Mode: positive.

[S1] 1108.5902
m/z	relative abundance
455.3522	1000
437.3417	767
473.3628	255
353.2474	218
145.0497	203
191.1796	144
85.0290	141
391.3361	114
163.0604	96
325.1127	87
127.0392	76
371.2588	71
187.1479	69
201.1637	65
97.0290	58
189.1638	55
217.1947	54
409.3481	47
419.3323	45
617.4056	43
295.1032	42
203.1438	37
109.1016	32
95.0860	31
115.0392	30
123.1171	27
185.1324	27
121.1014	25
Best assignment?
Main product ions: 473.3628 C30H49O4+, 455.3522 C30H47O3+, 437.3417 C30H45O2+, 353.2474 C24H33O2+, 191.1796 C14H23+, 145.0497 C6H9O4+. Tentatively CC1(C)CCC2(C(=O)OC3OC(COC4OC(CO)C(O)C(O)C4O)C(O)C(O)C3O)CCC3(C)C(=CCC4C5(C)CCC(OC6OC(CO)C(O)C(OC7OCC(O)C(O)C7O)C6O)C(C)(CO)C5CCC43C)C2C1 or a related isomer (C53H86O23, [M+NH4]+). Likely class: Prenol lipids. Observed at 301 s.

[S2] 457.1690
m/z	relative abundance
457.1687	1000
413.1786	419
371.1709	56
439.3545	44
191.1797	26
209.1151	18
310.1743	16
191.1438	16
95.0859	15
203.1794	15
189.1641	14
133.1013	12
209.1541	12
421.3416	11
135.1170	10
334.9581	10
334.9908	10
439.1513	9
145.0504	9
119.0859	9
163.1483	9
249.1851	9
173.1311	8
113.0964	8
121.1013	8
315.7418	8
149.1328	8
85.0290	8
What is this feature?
Fragments: 413.1786 C18H30NaO9+, 371.1709 C18H27O8+. C19H30NaO11+; most likely C19H30O11 as [M+Na]+. No structure assigned. Observed at 280 s.

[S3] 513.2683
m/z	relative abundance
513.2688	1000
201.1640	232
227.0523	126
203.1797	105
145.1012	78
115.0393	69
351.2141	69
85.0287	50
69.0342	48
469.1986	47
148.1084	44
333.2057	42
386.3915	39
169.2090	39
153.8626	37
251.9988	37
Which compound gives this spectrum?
Precursor loses C6H12O6 to 333.2057. Small ions: 145.1012 C11H13+, 115.0393 C5H7O3+, 85.0287 C4H5O2+. Observed at 314 s.

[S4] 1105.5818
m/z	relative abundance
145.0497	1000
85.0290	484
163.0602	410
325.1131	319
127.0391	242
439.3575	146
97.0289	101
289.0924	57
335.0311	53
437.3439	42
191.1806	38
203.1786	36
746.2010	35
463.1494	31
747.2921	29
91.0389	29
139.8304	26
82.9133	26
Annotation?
Fragment formulas: 163.0602 C6H11O5+, 145.0497 C6H9O4+, 85.0290 C4H5O2+. Tentatively Calenduloside D, CC1(C)CCC2(C(=O)OC3OC(CO)C(O)C(O)C3O)CCC3(C)C(=CCC4C5(C)CCC(OC6OC(CO)C(O)C(OC7OC(CO)C(O)C(O)C7O)C6OC6OC(CO)C(O)C(O)C6O)C(C)(C)C5CCC43C)C2C1 or a related isomer (C54H88O23, [M+H]+). Likely class: Prenol lipids. Observed at 318 s.
Structure candidates for C54H88O23 [M+H]+, most likely first: Calenduloside D, CC1(C)CCC2(C(=O)OC3OC(CO)C(O)C(O)C3O)CCC3(C)C(=CCC4C5(C)CCC(OC6OC(CO)C(O)C(OC7OC(CO)C(O)C(O)C7O)C6OC6OC(CO)C(O)C(O)C6O)C(C)(C)C5CCC43C)C2C1, p=39% | CC1(C)CCC2(C(=O)OC3OC(CO)C(O)C(O)C3OC3OC(CO)C(O)C(O)C3O)CCC3(C)C(=CCC4C5(C)CCC(OC6OC(CO)C(O)C(O)C6OC6OC(CO)C(O)C(O)C6O)C(C)(C)C5CCC43C)C2C1, p=9% | CC1(C)CCC2(C(=O)OC3OC(CO)C(O)C(O)C3O)CCC3(C)C(=CCC4C5(C)CCC(OC6OC(CO)C(OC7OC(CO)C(O)C(O)C7O)C(O)C6OC6OC(CO)C(O)C(O)C6O)C(C)(C)C5CCC43C)C2C1, p=7% | CC1(C)CCC2(C(=O)OC3OC(COC4OC(CO)C(O)C(O)C4O)C(O)C(O)C3O)CCC3(C)C(=CCC4C5(C)CCC(OC6OC(CO)C(O)C(O)C6OC6OC(CO)C(O)C(O)C6O)C(C)(C)C5CCC43C)C2C1, p=3% | something else, p=42%

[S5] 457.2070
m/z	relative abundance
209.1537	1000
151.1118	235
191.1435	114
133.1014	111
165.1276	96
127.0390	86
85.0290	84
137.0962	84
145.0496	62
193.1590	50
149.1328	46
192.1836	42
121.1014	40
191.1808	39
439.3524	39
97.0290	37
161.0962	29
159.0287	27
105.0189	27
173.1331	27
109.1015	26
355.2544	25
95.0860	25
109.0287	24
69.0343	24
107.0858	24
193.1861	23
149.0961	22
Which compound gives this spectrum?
Ion formula probably C22H33O10+. Another ion of the same compound would help confirm this. Observed at 303 s.

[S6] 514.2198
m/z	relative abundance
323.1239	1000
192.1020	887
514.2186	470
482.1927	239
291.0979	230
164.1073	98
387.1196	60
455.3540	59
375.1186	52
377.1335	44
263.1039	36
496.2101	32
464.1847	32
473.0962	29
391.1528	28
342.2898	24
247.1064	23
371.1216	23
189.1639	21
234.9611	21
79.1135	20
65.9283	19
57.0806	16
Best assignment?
Main product ions: 482.1927 C25H28N3O7+, 323.1239 C15H19N2O6+, 291.0979 C14H15N2O5+, 192.1020 C11H14NO2+. Ion formula probably C26H32N3O8+. Observed at 283 s.

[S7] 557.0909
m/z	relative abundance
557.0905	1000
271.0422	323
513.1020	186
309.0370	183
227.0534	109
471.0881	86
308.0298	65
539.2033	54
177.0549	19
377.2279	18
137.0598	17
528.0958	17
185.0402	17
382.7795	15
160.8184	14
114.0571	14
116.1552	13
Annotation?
Fragment formulas: 513.1020 C23H22NaO12+, 309.0370 C15H10NaO6+. C24H22NaO14+; most likely C24H22O14 as [M+Na]+. No structure assigned. Likely class: Flavonoids. Observed at 297 s.
Structure candidates for C24H22O14 [M+Na]+, most likely first: UNII-Y21Y84KXUM, O=C(O)CC(=O)OCC1OC(Oc2c(-c3ccc(O)cc3)oc3cc(O)cc(O)c3c2=O)C(O)C(O)C1O, p=49% | O=C(O)CC(=O)OC1C(O)C(CO)OC(Oc2c(-c3ccc(O)cc3)oc3cc(O)cc(O)c3c2=O)C1O, p=13% | O=C(O)CC(=O)OC1C(CO)OC(Oc2c(-c3ccc(O)cc3)oc3cc(O)cc(O)c3c2=O)C(O)C1O, p=11% | something else, p=27%

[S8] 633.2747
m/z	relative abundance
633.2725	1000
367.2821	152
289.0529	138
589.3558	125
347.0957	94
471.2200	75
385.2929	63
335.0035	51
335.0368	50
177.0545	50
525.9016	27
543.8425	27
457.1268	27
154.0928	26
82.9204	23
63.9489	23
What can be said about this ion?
C27H46NaO15+; most likely C27H46O15 as [M+Na]+. No structure assigned. A better scan would help confirm this. Observed at 314 s.

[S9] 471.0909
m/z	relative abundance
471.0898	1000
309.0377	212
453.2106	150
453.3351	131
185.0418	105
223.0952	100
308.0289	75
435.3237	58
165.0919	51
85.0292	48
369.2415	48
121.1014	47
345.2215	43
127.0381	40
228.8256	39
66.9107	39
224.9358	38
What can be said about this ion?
Assigned ions: 309.0377 C15H10NaO6+, 185.0418 C6H10NaO5+, 165.0919 C10H13O2+. C21H20NaO11+; most likely C21H20O11 as [M+Na]+. No structure assigned. Observed at 289 s.

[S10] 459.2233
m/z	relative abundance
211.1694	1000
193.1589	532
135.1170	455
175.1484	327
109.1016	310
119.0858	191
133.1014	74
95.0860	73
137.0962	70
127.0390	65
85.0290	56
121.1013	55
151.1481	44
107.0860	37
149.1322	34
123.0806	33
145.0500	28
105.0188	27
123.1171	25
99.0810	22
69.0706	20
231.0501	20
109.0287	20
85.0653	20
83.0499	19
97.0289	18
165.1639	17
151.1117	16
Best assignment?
Fragment formulas: 211.1694 C13H23O2+, 193.1589 C13H21O+, 175.1484 C13H19+, 135.1170 C10H15+, 119.0858 C9H11+, 109.1016 C8H13+. Tentatively CC1=CC(=O)CC(C)(C)C1CCC(C)OC1OC(COC(=O)CC(=O)O)C(O)C(O)C1O or a related isomer (C22H34O10, [M+H]+). Likely class: Fatty Acyls. Observed at 312 s.
Structure candidates for C22H34O10 [M+H]+, most likely first: CC1=CC(=O)CC(C)(C)C1CCC(C)OC1OC(COC(=O)CC(=O)O)C(O)C(O)C1O, p=70% | something else, p=30%

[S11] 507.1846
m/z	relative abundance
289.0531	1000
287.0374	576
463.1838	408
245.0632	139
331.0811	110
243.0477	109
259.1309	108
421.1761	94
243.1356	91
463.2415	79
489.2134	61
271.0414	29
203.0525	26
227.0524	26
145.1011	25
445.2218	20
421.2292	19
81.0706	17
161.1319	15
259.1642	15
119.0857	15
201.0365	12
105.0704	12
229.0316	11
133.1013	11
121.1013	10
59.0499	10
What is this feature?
Peaks explained: 289.0531 C9H14NaO9+, 287.0374 C9H12NaO9+, 245.0632 C8H14NaO7+. Ion formula probably C23H32NaO11+. Observed at 305 s.

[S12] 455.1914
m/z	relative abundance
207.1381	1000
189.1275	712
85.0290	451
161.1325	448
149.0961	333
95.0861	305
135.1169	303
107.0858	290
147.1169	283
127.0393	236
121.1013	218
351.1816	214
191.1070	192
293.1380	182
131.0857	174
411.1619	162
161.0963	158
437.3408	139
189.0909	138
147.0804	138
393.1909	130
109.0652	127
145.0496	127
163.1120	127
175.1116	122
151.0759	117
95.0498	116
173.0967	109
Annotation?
Main product ions: 207.1381 C13H19O2+, 189.1275 C13H17O+, 85.0290 C4H5O2+. Ion formula probably C22H31O10+. Observed at 276 s.

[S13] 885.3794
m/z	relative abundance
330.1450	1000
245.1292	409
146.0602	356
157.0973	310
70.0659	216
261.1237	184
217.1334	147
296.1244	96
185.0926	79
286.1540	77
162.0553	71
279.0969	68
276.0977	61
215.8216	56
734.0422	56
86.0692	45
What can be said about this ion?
Small ions: 157.0973 C7H13N2O2+, 70.0659 C4H8N+. Observed at 286 s.

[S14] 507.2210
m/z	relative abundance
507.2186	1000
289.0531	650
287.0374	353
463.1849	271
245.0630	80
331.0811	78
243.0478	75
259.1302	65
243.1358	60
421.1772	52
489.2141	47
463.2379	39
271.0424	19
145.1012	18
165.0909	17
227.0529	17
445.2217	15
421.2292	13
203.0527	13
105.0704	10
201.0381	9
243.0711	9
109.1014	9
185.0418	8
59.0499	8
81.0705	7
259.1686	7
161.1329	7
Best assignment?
Not annotated. Observed at 306 s.

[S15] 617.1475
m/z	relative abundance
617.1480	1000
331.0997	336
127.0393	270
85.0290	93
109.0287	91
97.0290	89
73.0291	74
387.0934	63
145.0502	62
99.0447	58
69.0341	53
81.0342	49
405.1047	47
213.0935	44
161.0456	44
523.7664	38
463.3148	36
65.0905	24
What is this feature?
Fragment formulas: 331.0997 C12H20NaO9+, 127.0393 C6H7O3+, 85.0290 C4H5O2+. Tentatively Multiflorin B, CC1OC(Oc2c(-c3ccc(O)cc3)oc3cc(O)cc(O)c3c2=O)C(O)C(O)C1OC1OC(CO)C(O)C(O)C1O or a related isomer (C27H30O15, [M+Na]+). Likely class: Flavonoids. Observed at 277 s.
Structure candidates for C27H30O15 [M+Na]+, most likely first: Veronicastroside, CC1OC(OC2C(Oc3cc(O)c4c(=O)cc(-c5ccc(O)c(O)c5)oc4c3)OC(CO)C(O)C2O)C(O)C(O)C1O, p=30% | Kaempferol-7-O-neohesperidoside, CC1OC(OC2C(Oc3c(-c4ccc(O)cc4)oc4cc(O)cc(O)c4c3=O)OC(CO)C(O)C2O)C(O)C(O)C1O, p=8% | Kaempferol-3-O-glucoside-3''-rhamnoside, CC1OC(OC2C(O)C(CO)OC(Oc3c(-c4ccc(O)cc4)oc4cc(O)cc(O)c4c3=O)C2O)C(O)C(O)C1O, p=4% | Kaempferol-3-O-glucosyl(1-2)rhamnoside, CC1OC(Oc2c(-c3ccc(O)cc3)oc3cc(O)cc(O)c3c2=O)C(OC2OC(CO)C(O)C(O)C2O)C(O)C1O, p=4% | Multiflorin B, CC1OC(Oc2c(-c3ccc(O)cc3)oc3cc(O)cc(O)c3c2=O)C(O)C(O)C1OC1OC(CO)C(O)C(O)C1O, p=3% | something else, p=51%

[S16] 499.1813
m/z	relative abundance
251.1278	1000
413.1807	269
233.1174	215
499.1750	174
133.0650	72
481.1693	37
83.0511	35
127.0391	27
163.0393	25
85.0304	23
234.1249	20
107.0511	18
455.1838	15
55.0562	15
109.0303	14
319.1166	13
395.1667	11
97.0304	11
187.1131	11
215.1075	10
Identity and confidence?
Assigned ions: 413.1807 C20H29O9+, 251.1278 C14H19O4+, 233.1174 C14H17O3+. C23H31O12+; most likely C23H30O12 as [M+H]+. No structure assigned. Observed at 293 s.

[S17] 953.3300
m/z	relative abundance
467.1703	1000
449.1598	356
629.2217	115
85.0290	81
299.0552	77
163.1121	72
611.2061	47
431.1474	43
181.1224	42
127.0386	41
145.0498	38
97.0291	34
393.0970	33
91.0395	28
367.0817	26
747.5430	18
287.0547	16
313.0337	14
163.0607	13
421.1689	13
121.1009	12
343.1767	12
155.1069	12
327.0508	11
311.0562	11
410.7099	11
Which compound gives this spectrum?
Peaks explained: 467.1703 C26H27O8+, 449.1598 C26H25O7+, 299.0552 C16H11O6+, 85.0290 C4H5O2+. C44H57O23+; most likely C44H56O23 as [M+H]+. No structure assigned. Observed at 286 s.

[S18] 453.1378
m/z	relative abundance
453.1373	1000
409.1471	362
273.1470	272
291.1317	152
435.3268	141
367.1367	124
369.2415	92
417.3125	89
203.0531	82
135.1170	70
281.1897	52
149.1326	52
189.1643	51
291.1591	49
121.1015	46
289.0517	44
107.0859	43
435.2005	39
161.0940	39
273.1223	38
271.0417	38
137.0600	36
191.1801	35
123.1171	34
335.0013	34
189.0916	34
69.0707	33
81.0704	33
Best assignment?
Assigned ions: 409.1471 C18H26NaO9+, 367.1367 C16H24NaO8+, 273.1470 C15H22NaO3+, 203.0531 C6H12NaO6+, 149.1326 C11H17+, 135.1170 C10H15+. Ion formula probably C19H26NaO11+. Observed at 286 s.

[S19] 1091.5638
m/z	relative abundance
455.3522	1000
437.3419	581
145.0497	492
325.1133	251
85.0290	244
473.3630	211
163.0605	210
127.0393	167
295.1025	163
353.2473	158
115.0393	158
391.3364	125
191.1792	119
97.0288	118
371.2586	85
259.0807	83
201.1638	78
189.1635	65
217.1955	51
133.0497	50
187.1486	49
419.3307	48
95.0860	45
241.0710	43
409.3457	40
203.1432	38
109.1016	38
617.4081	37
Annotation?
Fragment formulas: 473.3630 C30H49O4+, 455.3522 C30H47O3+, 437.3419 C30H45O2+, 325.1133 C12H21O10+, 145.0497 C6H9O4+, 85.0290 C4H5O2+. Tentatively CC1(C)CCC2(C(=O)OC3OC(COC4OC(CO)C(O)C(O)C4O)C(O)C(O)C3O)CCC3(C)C(=CCC4C5(C)CCC(OC6OC(CO)C(O)C(OC7OCC(O)C(O)C7O)C6O)C(C)(CO)C5CCC43C)C2C1 or a related isomer (C53H86O23, [M+H]+). Likely class: Prenol lipids. Observed at 302 s.

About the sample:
Sample origin: Eryngium yuccifolium
MS platform: Orbitrap Fusion
Study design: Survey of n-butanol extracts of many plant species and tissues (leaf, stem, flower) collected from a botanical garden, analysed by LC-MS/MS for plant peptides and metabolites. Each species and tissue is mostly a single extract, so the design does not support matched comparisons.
Sample metadata: setting: botanical garden, adult live plants; material: leaf
Title: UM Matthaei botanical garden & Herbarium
